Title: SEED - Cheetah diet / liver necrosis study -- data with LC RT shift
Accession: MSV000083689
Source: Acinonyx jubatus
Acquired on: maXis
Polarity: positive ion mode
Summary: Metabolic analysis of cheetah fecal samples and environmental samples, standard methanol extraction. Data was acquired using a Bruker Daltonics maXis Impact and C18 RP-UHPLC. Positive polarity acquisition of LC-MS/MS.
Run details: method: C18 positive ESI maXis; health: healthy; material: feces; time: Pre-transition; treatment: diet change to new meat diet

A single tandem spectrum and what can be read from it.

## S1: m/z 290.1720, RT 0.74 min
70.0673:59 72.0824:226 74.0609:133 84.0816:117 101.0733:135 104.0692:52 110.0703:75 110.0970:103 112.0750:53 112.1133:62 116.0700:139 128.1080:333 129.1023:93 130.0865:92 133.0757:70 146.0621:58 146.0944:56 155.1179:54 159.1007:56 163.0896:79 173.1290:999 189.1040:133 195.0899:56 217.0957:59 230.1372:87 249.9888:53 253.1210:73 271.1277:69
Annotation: Candidate ion formulas, none certain: C12H24N3O5+, score 0.18. By mass alone: 128.1080 C7H14NO+, 116.0700 C5H10NO2+, 112.1133 C7H14N+, 110.0970 C7H12N+, 84.0816 C5H10N+, 74.0609 C3H8NO+.
